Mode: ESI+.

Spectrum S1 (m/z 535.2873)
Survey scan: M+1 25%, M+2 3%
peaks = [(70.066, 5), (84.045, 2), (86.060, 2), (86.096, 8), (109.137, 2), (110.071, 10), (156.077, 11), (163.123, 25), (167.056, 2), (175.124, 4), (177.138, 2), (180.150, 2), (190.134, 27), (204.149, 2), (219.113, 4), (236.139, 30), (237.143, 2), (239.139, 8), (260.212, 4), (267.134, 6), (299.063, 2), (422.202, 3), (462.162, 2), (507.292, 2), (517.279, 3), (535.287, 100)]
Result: Low-mass fragments fit 163.123 C10H15N2+, 156.077 C6H10N3O2+, 110.071 C5H8N3+, 86.096 C5H12N+, 86.060 C4H8NO+, 84.045 C4H6NO+, 70.066 C4H8N+. Ranked ion formulas (unconfirmed): C25H39N6O7+ (score 0.43, explains 94%). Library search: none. Eluted at 361 s. Collision energy 30.

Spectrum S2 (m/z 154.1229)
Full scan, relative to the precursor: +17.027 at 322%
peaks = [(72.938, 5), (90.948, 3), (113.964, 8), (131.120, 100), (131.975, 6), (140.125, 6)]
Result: Ion formula probably C9H16NO+. Some main peaks are unassigned, so the spectrum may be mixed. Eluted at 367 s. Collision energy 30.

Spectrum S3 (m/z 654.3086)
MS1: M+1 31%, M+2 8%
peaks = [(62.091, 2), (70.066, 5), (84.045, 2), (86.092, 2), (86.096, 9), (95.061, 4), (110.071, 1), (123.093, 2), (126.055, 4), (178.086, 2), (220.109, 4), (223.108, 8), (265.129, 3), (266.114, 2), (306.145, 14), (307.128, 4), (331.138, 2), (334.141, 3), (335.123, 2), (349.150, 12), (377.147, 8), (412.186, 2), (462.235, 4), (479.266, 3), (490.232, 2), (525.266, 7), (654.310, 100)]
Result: Precursor loses C5H7NO3 to 525.266. Low-mass fragments fit 126.055 C6H8NO2+, 110.071 C5H8N3+, 95.061 C5H7N2+, 86.096 C5H12N+, 84.045 C4H6NO+, 70.066 C4H8N+. No confident formula. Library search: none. Eluted at 374 s. Collision energy 30.

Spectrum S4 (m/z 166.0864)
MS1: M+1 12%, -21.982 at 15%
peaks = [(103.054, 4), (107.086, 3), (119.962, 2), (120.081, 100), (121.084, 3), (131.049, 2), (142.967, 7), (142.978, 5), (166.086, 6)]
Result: Precursor loses CH2O2 to 120.081. Peaks explained: 120.081 C8H10N+, 103.054 C8H7+. [M+H]+ of C9H11NO2; a weak lead is Phenylalanine, NC(Cc1ccccc1)C(=O)O or something close to it. Likely class: Carboxylic acids and derivatives. Eluted at 377 s. Collision energy 30.
Ranked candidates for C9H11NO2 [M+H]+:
  Phenylalanine, NC(Cc1ccccc1)C(=O)O (0.46)
  other (0.54)

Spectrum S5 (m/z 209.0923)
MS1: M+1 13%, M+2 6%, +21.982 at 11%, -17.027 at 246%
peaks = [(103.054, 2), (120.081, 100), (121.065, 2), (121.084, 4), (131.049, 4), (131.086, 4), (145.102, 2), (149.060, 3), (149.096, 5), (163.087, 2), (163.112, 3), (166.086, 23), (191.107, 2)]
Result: Precursor loses HNCO to 166.086. [M+H]+ of C10H12N2O3, probably N-carbamoylphenylalanine, NC(=O)NC(Cc1ccccc1)C(=O)O. Likely class: Carboxylic acids and derivatives. Eluted at 384 s. Collision energy 30.
Ranked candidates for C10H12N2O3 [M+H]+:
  N-carbamoylphenylalanine, NC(=O)NC(Cc1ccccc1)C(=O)O (0.74)
  other (0.26)

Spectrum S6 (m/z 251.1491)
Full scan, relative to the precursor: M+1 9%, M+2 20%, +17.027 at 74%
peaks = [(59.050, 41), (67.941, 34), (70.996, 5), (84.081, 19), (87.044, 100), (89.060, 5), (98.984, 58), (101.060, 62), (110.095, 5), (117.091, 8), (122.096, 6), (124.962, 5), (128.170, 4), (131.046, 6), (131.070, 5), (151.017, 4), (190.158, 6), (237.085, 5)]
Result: Low-mass fragments fit 122.096 C8H12N+, 117.091 C6H13O2+, 101.060 C5H9O2+, 89.060 C4H9O2+, 87.044 C4H7O2+, 84.081 C5H10N+, 59.050 C3H7O+. No confident formula. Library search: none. Eluted at 389 s. Collision energy 30.

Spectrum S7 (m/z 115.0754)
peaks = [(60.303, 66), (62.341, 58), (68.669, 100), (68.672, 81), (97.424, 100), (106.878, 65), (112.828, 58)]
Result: Ion formula probably C6H11O2+. Another ion of the same compound would help confirm this. Some main peaks are unassigned, so the spectrum may be mixed. The spectrum may be mixed. Eluted at 394 s. Collision energy 30.

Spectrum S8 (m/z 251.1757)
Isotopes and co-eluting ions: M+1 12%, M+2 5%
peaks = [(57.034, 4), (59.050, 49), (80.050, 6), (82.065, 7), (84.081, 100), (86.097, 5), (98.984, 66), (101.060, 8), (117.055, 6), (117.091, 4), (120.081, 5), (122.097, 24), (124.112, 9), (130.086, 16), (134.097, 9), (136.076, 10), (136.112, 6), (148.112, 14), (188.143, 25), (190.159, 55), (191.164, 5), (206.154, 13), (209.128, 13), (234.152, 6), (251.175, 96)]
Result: Precursor loses C3H6 to 209.128, CH3NO to 206.154. Assigned ions: 190.159 C13H20N+, 84.081 C5H10N+. Ion formula probably C14H23N2O2+. Likely class: Carboxylic acids and derivatives. Eluted at 397 s. Collision energy 30.

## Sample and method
Acquired on: Thermo Scientific Q Exactive Plus
